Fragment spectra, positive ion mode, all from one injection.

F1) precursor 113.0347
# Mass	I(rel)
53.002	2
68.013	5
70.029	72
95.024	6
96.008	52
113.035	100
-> Mass differences fit NH3 to 96.008, HNCO to 70.029. Assigned ions: 96.008 C4H2NO2+, 95.024 C4H3N2O+, 70.029 C3H4NO+, 68.013 C3H2NO+. Likely Uracil, O=c1cc[nH]c(=O)[nH]1 (C4H4N2O2, [M+H]+). (p = 0.78). RT 2.2 min. Energy setting: 35.
Candidates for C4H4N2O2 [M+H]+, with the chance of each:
Uracil, O=c1cc[nH]c(=O)[nH]1 0.78
other 0.22

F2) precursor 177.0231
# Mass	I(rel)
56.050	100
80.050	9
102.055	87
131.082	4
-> Formula: undetermined. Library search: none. The spectrum may be mixed. RT 2.2 min. Energy setting: 35.

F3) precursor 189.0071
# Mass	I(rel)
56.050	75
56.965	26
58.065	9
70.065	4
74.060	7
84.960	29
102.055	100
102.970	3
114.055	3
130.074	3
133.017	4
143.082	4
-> Mass differences fit C5H8O4 to 56.965. Small ions: 56.050 C3H6N+. Formula: undetermined. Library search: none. RT 2.2 min. Energy setting: 35.

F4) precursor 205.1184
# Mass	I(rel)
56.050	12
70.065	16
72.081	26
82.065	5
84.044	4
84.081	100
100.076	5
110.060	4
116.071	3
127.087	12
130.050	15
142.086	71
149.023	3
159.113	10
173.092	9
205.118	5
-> Mass differences fit CH2O2 to 159.113. Fragments: 142.086 C7H12NO2+, 84.081 C5H10N+, 72.081 C4H10N+, 70.065 C4H8N+. [M+H]+ of C8H16N2O4; best candidate, uncertain: N6-(Methoxycarbonyl)-lysine, COC(=O)NCCCCC(N)C(=O)O. (p = 0.60). RT 2.3 min. Energy setting: 35.
Candidates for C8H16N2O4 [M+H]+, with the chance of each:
N6-(Methoxycarbonyl)-lysine, COC(=O)NCCCCC(N)C(=O)O 0.60
other 0.40

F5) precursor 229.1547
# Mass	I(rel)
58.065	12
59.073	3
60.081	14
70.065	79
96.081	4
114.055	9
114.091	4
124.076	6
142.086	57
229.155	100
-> Fragments: 142.086 C7H12NO2+, 70.065 C4H8N+, 60.081 C3H10N+, 58.065 C3H8N+. [M]+ of C11H21N2O3; best candidate, uncertain: Tmap, CC(C(=O)N1CCCC1C(=O)[O-])[N+](C)(C)C. Class: Carboxylic acids and derivatives. (p = 0.70). RT 2.3 min. Energy setting: 35.
Candidates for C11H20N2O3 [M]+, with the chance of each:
Tmap, CC(C(=O)N1CCCC1C(=O)[O-])[N+](C)(C)C 0.70
other 0.30

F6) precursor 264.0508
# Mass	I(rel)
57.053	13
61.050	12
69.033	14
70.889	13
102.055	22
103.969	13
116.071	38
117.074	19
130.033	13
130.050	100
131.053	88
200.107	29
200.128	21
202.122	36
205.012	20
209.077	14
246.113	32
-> Small ions: 69.033 C4H5O+. Formula: undetermined. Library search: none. The spectrum may be mixed. RT 2.3 min. Energy setting: 35.

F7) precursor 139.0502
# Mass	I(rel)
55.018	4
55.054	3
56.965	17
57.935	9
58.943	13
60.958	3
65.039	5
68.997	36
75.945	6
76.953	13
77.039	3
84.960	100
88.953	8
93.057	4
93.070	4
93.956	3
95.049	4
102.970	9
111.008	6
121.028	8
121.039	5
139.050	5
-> Tentative composition C6H7N2O2+. This spectrum alone may not be enough to confirm it. Much of the strong signal is not assigned to this ion. RT 2.3 min. Energy setting: 35.

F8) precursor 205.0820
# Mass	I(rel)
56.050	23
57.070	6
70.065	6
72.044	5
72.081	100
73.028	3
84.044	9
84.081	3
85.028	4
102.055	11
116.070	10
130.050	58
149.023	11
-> Mass differences fit C2H5NO2 to 130.050. C7H13N2O5+; most likely C7H12N2O5 as [M+H]+. No structure assigned. (p = 0.89) The spectrum may be mixed. RT 2.4 min. Energy setting: 35.
Candidates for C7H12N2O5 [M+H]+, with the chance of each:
O=CN(CCNCC(=O)O)CC(=O)O (in silico) 0.18
glycyl-glutamate, NCC(=O)NC(CCC(=O)O)C(=O)O 0.04
other 0.78

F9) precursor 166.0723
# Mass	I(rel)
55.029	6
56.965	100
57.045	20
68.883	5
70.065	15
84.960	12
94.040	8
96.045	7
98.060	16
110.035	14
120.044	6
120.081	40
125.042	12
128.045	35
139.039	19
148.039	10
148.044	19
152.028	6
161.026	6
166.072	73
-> Tentative composition C6H8N5O+. This spectrum alone may not be enough to confirm it. Much of the strong signal is not assigned to this ion. The spectrum may be mixed. RT 2.4 min. Energy setting: 35.

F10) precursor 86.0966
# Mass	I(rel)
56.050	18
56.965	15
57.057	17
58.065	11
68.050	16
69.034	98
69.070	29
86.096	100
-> Assigned ions: 69.070 C5H9+, 58.065 C3H8N+, 56.050 C3H6N+. Ion formula C5H12N+; adduct and structure open. May be an in-source fragment. The spectrum may be mixed. RT 2.5 min. Energy setting: 35.

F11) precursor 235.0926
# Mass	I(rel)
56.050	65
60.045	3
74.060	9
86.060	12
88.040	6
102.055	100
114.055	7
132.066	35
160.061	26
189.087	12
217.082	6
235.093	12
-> Mass differences fit CH2O2 to 189.087, C2H5NO2 to 160.061. Main product ions: 132.066 C5H10NO3+, 102.055 C4H8NO2+, 56.050 C3H6N+. Likely Ethylenediaminetriacetic acid, O=C(O)CNCCN(CC(=O)O)CC(=O)O (C8H14N2O6, [M+H]+). (p = 0.71). RT 2.6 min. Energy setting: 35.
Candidates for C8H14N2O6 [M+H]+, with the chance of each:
Ethylenediaminetriacetic acid, O=C(O)CNCCN(CC(=O)O)CC(=O)O 0.71
other 0.29

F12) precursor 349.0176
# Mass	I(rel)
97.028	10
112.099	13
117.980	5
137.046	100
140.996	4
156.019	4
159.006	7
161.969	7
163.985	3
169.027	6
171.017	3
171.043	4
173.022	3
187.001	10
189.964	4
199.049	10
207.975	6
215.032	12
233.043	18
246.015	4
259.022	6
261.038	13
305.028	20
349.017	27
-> Mass differences fit CO2 to 305.028. Small ions: 137.046 C5H5N4O+, 97.028 C5H5O2+. Formula: undetermined. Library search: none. RT 2.7 min. Energy setting: 35.

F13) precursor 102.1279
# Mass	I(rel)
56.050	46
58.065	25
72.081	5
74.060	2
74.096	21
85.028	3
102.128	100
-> Mass differences fit C2H4 to 74.096. Ion formula C6H16N+; adduct and structure open. Class: Organonitrogen compounds. (p = 1.00). RT 2.7 min. Energy setting: 35.

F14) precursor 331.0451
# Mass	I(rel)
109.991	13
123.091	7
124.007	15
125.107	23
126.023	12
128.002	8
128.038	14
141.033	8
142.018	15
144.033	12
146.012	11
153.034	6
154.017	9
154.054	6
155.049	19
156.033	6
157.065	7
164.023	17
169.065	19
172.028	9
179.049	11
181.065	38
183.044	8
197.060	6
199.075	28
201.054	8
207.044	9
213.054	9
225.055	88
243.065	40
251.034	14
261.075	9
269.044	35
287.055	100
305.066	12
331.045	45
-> Likely calcium adduct ion: CaC10H15N2O8+. (p = 0.71). RT 2.7 min. Energy setting: 35.

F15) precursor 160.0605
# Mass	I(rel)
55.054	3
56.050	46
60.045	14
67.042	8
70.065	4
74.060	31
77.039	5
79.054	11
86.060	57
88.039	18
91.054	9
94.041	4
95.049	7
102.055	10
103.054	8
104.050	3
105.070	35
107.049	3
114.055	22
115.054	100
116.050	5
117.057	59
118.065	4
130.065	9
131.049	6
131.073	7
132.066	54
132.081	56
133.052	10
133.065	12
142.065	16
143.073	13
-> Mass differences fit CO to 132.066, C2H2O3 to 86.060, C3H2O3 to 74.060. Ion formula C6H10NO4+; adduct and structure open. This scan alone may not settle the call. The spectrum may be mixed. RT 2.7 min. Energy setting: 35.

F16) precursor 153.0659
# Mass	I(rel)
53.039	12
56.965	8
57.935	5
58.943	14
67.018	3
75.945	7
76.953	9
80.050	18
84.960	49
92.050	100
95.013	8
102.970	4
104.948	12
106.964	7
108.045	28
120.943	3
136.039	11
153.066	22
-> Mass differences fit NH3 to 136.039, CH3NO to 108.045. Fragment formulas: 108.045 C6H6NO+, 92.050 C6H6N+, 80.050 C5H6N+, 53.039 C4H5+. Likely N1-Methyl-4-pyridone-3-carboxamide, Cn1ccc(=O)c(C(N)=O)c1 (C7H8N2O2, [M+H]+). Class: Pyridines and derivatives. (p = 0.83). RT 2.8 min. Energy setting: 35.
Candidates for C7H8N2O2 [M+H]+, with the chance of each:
N1-Methyl-4-pyridone-3-carboxamide, Cn1ccc(=O)c(C(N)=O)c1 0.83
6-methyl-4-oxo-1H-pyridine-3-carboxamide, Cc1cc(=O)c(C(N)=O)c[nH]1 0.07
other 0.10

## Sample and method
Instrument: Thermo Orbitrap ID-X tribrid
Run type: pooled QC
This injection: material: Blood (plasma); chromatography: Reversed phase; Thermo Accucore C18 (100 2.1mm, 2.6um)
Project: Metabolomics of COVID patients
